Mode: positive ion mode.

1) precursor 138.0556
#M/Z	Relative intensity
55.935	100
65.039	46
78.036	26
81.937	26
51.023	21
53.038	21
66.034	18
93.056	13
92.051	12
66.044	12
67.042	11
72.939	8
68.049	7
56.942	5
Ion formula C7H8NO2+; adduct and structure open. A better scan would help confirm this. Much of the strong signal is not assigned to this ion. Retention time: 366 s.

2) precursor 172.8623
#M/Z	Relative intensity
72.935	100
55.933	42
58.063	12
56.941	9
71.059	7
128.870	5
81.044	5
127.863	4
Reads as inorganic or metal-containing ion. Retention time: 368 s.

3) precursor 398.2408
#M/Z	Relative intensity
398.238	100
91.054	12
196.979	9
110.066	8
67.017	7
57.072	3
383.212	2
Best ion formula, uncertain: C21H33N3NaO3+. This ion alone may not settle the call. Retention time: 359 s.

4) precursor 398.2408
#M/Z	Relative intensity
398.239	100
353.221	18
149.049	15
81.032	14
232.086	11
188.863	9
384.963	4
Best ion formula, uncertain: C21H33N3NaO3+. This ion alone may not settle the call. Retention time: 354 s.

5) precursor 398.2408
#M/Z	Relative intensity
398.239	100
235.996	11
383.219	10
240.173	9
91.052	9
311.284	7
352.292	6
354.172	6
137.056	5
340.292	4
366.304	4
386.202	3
Best ion formula, uncertain: C21H33N3NaO3+. This ion alone may not settle the call. Retention time: 356 s.

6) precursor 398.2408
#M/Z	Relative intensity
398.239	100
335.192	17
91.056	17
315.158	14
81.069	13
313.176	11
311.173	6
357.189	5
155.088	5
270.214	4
Best ion formula, uncertain: C21H33N3NaO3+. This ion alone may not settle the call. Retention time: 357 s.

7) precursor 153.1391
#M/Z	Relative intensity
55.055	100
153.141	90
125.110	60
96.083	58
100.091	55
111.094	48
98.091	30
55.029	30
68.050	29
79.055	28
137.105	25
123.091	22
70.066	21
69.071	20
Fragments with one fitting formula: 79.055 C6H7+, 70.066 C4H8N+, 69.071 C5H9+, 68.050 C4H6N+, 55.055 C4H7+, 55.029 C2H3N2+. Possible markers: 70.066 (proline immonium). Retention time: 354 s.

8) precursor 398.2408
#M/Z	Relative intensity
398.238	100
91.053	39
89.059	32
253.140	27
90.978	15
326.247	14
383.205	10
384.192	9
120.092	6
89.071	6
Best ion formula, uncertain: C21H33N3NaO3+. This ion alone may not settle the call. Retention time: 353 s.
Peak assignments: 398.238 C21H33N3NaO3+ (precursor); 326.247 C20H33NNaO+ loss of CN2O2; 90.978 C3NaO2+; 89.071 C3H9N2O+

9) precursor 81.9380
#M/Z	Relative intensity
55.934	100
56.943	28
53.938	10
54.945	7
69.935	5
Reads as inorganic or metal-containing ion. Retention time: 371 s.

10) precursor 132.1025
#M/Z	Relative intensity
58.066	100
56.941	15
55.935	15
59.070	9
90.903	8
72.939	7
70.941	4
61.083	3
Likely formula C6H13NO2 ([M+H]+, ion C6H14NO2+). Retention time: 378 s.
Peak assignments: 58.066 C3H8N+ loss of C3H6O2

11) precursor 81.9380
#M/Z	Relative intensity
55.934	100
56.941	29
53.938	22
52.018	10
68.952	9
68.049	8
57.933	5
Reads as inorganic or metal-containing ion. Retention time: 380 s.

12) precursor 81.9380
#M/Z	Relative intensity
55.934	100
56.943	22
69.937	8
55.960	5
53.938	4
Reads as inorganic or metal-containing ion. Retention time: 378 s.

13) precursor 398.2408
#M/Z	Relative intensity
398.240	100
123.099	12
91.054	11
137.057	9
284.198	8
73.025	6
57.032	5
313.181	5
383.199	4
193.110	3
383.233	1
Best ion formula, uncertain: C23H32N3O3+. A better scan would help confirm this. Retention time: 346 s.
Peak assignments: 398.240 C23H32N3O3+ (precursor); 313.181 C20H25O3+ loss of C3H7N3; 284.198 C14H26N3O3+; 91.054 C7H7+

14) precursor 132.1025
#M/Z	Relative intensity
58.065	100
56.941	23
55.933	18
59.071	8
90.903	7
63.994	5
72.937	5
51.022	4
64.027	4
Likely formula C6H13NO2 ([M+H]+, ion C6H14NO2+). Retention time: 377 s.
Peak assignments: 58.065 C3H8N+ loss of C3H6O2

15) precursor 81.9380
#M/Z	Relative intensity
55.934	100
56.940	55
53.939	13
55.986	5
Reads as inorganic or metal-containing ion. Retention time: 370 s.

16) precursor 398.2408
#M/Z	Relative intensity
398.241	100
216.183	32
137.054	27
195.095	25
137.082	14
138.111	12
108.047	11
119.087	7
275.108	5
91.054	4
Best ion formula, uncertain: C23H32N3O3+. A better scan would help confirm this. Retention time: 349 s.

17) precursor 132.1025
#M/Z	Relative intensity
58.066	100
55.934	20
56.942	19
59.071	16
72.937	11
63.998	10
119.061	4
Likely formula C6H13NO2 ([M+H]+, ion C6H14NO2+). Retention time: 380 s.
Peak assignments: 58.066 C3H8N+ loss of C3H6O2

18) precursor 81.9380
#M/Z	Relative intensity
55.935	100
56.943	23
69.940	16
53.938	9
Reads as inorganic or metal-containing ion. Retention time: 376 s.

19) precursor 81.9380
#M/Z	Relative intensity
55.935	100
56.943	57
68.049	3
Reads as inorganic or metal-containing ion. Retention time: 373 s.

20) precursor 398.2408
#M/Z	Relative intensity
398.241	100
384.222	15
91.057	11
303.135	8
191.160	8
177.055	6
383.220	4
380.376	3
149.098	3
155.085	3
Best ion formula, uncertain: C23H32N3O3+. A better scan would help confirm this. Retention time: 351 s.

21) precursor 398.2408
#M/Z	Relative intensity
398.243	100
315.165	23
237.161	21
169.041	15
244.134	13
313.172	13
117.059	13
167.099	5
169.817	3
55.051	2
Best ion formula, uncertain: C21H33N3NaO3+. This ion alone may not settle the call. Retention time: 358 s.

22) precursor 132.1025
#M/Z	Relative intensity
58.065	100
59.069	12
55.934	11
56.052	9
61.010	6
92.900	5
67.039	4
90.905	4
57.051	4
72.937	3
Likely formula C6H13NO2 ([M+H]+, ion C6H14NO2+). Retention time: 366 s.
Peak assignments: 58.065 C3H8N+ loss of C3H6O2

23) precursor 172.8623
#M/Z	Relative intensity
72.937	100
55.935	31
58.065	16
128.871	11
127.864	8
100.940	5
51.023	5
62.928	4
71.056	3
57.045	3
Reads as inorganic or metal-containing ion. Retention time: 368 s.

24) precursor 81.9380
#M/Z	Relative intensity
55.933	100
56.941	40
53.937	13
Reads as inorganic or metal-containing ion. Retention time: 368 s.

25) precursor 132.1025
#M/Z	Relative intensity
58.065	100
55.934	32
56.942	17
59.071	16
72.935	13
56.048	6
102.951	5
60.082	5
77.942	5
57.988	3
Likely formula C6H13NO2 ([M+H]+, ion C6H14NO2+). Retention time: 378 s.
Peak assignments: 60.082 C3H10N+ loss of C3H4O2; 58.065 C3H8N+ loss of C3H6O2

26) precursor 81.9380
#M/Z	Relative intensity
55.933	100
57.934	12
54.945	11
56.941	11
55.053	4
Reads as inorganic or metal-containing ion. Retention time: 381 s.

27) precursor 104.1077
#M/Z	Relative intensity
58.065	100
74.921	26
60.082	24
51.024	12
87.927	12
Ion formula C5H14NO+; adduct and structure open. A better scan would help confirm this. Retention time: 363 s.
Peak assignments: 58.065 C3H8N+ loss of C2H6O

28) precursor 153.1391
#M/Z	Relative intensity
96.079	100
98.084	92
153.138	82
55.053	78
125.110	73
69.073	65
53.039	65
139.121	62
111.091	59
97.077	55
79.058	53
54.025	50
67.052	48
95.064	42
Ion formula C9H17N2+; adduct and structure open. Much of the strong signal is not assigned to this ion. Retention time: 350 s.

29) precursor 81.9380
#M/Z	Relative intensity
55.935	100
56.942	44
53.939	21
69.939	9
Reads as inorganic or metal-containing ion. Retention time: 365 s.

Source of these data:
Organism listed for the study: Marine sponges, algae and tunicates
Study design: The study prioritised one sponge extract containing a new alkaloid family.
This injection: material: marine sponge n-BuOH extract; extract: n-BuOH partition of EtOH extract; method: UPLC-QTOF MS/MS, Agilent 6545
Dataset: Marine Specimens Lab
